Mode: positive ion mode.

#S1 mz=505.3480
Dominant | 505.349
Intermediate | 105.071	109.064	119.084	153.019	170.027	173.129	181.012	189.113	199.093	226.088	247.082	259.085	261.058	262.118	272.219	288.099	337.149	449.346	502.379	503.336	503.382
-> Best ion formula, uncertain: C30H49O6+. This scan alone may not settle the call. Eluted at 8.4 min.

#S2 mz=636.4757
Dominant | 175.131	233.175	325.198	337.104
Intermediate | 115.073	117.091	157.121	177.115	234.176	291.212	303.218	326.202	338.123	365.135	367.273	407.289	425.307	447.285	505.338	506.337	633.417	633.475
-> By mass alone: 117.091 C6H13O2+. Eluted at 8.5 min.

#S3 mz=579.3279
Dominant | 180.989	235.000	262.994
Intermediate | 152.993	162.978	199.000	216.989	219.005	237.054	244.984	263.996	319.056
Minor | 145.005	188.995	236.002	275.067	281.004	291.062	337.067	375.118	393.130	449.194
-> Ion C28H52O10P+, likely [M+H]+ of C28H51O10P; structure open. Eluted at 8.5 min.
Candidates for C28H51O10P [M+H]+, with the chance of each: CCCCOC(=O)CC(C(=O)OCCCC)P(=O)(OCCCC)C(CC(=O)OCCCC)C(=O)OCCCC (in silico), p=18%; something else, p=82%
Annotated peaks: 152.993 = C3H6O5P+; 162.978 = C4H4O5P+; 180.989 = C4H6O6P+; 199.000 = C4H8O7P+; 216.989 = C7H6O6P+; 219.005 = C7H8O6P+; 235.000 = C7H8O7P+; 237.054 = C15H9O3+; 244.984 = C8H6O7P+; 262.994 = C8H8O8P+; 393.130 = C16H26O9P+; 449.194 = C20H34O9P+

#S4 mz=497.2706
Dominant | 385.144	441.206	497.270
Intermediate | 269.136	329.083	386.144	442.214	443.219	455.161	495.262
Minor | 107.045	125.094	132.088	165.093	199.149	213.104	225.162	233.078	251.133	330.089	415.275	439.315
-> Best ion formula, uncertain: C24H42NaO9+. Eluted at 8.5 min.
Annotated peaks: 125.094 = C6H14NaO+; 233.078 = C11H14NaO4+; 269.136 = C12H22NaO5+; 329.083 = C12H18NaO9+; 441.206 = C20H34NaO9+ (C4H8 lost)

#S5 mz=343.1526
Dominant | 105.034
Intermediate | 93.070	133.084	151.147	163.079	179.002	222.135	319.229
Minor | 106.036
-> [M+H]+ of C20H22O5; best candidate, uncertain: Di(propylene glycol) dibenzoate, CC(COCC(C)OC(=O)c1ccccc1)OC(=O)c1ccccc1. Class: Benzene and substituted derivatives. Eluted at 8.6 min.
Candidates for C20H22O5 [M+H]+, with the chance of each: Di(propylene glycol) dibenzoate, CC(COCC(C)OC(=O)c1ccccc1)OC(=O)c1ccccc1, p=57%; 2-(2-benzoyloxypropoxy)propyl benzoate, CC(COC(=O)c1ccccc1)OCC(C)OC(=O)c1ccccc1, p=12%; 3-(2-benzoyloxypropoxy)propyl benzoate, CC(COCCCOC(=O)c1ccccc1)OC(=O)c1ccccc1, p=10%; something else, p=21%
Annotated peaks: 93.070 = C7H9+; 105.034 = C7H5O+

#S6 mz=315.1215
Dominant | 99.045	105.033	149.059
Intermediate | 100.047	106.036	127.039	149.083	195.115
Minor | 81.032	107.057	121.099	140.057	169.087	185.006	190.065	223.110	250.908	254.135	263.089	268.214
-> [M+H]+ of C18H18O5; a weak lead is Diethylene glycol dibenzoate, O=C(OCCOCCOC(=O)c1ccccc1)c1ccccc1 or something close to it. Eluted at 8.6 min.
Candidates for C18H18O5 [M+H]+, with the chance of each: Diethylene glycol dibenzoate, O=C(OCCOCCOC(=O)c1ccccc1)c1ccccc1, p=40%; something else, p=60%
Annotated peaks: 99.045 = C5H7O2+; 105.033 = C7H5O+; 127.039 = C6H7O3+; 149.059 = C9H9O2+; 195.115 = C15H15+; 263.089 = C14H15O5+ (C4H4 lost)

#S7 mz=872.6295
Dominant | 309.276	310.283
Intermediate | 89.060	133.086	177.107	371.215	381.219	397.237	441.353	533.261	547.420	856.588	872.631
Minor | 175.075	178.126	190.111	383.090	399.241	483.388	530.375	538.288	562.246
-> Best ion formula, uncertain: C44H90NO15+. This scan alone may not settle the call. Eluted at 8.6 min.

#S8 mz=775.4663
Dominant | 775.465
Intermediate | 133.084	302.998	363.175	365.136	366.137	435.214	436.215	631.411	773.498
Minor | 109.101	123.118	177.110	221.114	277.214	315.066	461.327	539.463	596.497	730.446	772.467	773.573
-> Mass differences fit CH3NO to 730.446. By mass alone: 109.101 C8H13+. Eluted at 8.6 min.

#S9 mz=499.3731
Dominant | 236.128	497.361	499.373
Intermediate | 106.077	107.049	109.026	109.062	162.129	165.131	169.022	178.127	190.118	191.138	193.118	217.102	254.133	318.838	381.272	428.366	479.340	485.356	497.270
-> Best ion formula, uncertain: C30H52NaO4+. This scan alone may not settle the call. Eluted at 8.7 min.

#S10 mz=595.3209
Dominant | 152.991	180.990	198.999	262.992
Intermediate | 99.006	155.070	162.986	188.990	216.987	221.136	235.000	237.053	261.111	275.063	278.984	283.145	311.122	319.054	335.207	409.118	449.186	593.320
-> By mass alone: 155.070 C8H11O3+. Eluted at 8.7 min.

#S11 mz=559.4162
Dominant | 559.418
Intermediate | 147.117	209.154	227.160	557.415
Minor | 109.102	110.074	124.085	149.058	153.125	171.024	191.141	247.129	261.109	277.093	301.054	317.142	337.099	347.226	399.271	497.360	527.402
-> By mass alone: 147.117 C11H15+, 109.102 C8H13+. Eluted at 8.8 min.

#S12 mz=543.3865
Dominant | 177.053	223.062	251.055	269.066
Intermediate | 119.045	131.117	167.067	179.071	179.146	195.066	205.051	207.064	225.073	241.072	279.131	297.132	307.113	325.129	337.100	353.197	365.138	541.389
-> Best ion formula, uncertain: C28H56NaO8+. Another ion of the same compound would help confirm this. Eluted at 8.8 min.

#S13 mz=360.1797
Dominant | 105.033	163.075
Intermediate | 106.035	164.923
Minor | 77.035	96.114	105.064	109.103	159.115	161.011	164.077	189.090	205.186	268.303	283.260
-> [M+NH4]+ of C20H22O5; a weak lead is Di(propylene glycol) dibenzoate, CC(COCC(C)OC(=O)c1ccccc1)OC(=O)c1ccccc1 or something close to it. Another ion of the same compound would help confirm this. Eluted at 8.8 min.
Annotated peaks: 105.033 = C7H5O+; 163.075 = C10H11O2+

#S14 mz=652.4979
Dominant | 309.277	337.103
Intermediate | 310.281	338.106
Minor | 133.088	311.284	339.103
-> [M+NH4]+ of C34H66O10; a weak lead is CCCCCCCCC=CCCCCCCCC(=O)OCCOCCOCCOCCOCCOCCOCCOCCO or something close to it. Eluted at 8.8 min.

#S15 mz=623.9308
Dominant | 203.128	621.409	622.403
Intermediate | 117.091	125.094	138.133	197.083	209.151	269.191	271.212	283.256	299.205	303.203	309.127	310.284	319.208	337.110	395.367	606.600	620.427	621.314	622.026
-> By mass alone: 117.091 C6H13O2+. Eluted at 8.8 min.

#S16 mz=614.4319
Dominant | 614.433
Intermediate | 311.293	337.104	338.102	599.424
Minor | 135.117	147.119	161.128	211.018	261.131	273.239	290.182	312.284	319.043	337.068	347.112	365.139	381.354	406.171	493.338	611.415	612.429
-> By mass alone: 135.117 C10H15+. Eluted at 8.9 min.

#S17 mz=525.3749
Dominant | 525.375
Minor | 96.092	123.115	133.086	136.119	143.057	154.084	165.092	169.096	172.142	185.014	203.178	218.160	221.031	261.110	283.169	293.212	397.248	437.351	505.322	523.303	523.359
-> Best ion formula, uncertain: C28H54NaO7+. Another ion of the same compound would help confirm this. Eluted at 9.0 min.

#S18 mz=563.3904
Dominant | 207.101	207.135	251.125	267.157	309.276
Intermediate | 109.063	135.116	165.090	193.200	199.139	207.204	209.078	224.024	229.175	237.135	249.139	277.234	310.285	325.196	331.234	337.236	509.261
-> By mass alone: 135.116 C10H15+. Eluted at 9.0 min.

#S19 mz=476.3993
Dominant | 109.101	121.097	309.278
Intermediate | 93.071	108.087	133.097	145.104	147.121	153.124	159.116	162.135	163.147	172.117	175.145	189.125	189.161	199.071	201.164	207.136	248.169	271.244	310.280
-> By mass alone: 163.147 C12H19+, 159.116 C12H15+, 121.097 C4H13N2O2+, 109.101 C8H13+. Eluted at 9.0 min.

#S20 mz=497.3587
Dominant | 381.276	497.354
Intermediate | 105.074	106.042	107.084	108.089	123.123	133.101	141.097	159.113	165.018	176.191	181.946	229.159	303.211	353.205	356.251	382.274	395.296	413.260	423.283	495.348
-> By mass alone: 159.113 C7H15N2O2+, 133.101 C10H13+. Eluted at 9.0 min.

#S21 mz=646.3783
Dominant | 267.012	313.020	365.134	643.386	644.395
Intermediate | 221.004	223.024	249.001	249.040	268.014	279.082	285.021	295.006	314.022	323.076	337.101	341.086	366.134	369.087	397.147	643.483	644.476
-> No annotation. Eluted at 9.1 min.

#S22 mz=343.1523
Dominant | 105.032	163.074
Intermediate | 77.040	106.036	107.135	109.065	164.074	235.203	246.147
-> [M+H]+ of C20H22O5; best candidate, uncertain: Di(propylene glycol) dibenzoate, CC(COCC(C)OC(=O)c1ccccc1)OC(=O)c1ccccc1. Class: Benzene and substituted derivatives. This scan alone may not settle the call. Eluted at 9.1 min.
Candidates for C20H22O5 [M+H]+, with the chance of each: Di(propylene glycol) dibenzoate, CC(COCC(C)OC(=O)c1ccccc1)OC(=O)c1ccccc1, p=57%; 2-(2-benzoyloxypropoxy)propyl benzoate, CC(COC(=O)c1ccccc1)OCC(C)OC(=O)c1ccccc1, p=13%; 3-(3-benzoyloxypropoxy)propyl benzoate, O=C(OCCCOCCCOC(=O)c1ccccc1)c1ccccc1, p=10%; 2-(1-benzoyloxypropan-2-yloxy)propyl benzoate, CC(COC(=O)c1ccccc1)OC(C)COC(=O)c1ccccc1, p=5%; something else, p=15%
Annotated peaks: 105.032 = C7H5O+; 109.065 = C7H9O+

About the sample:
Organism or sample type: Homo sapiens
Instrument: maXis
Study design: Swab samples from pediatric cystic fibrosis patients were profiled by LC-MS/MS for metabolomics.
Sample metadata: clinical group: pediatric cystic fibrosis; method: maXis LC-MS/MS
Project: Pediatric CF samples
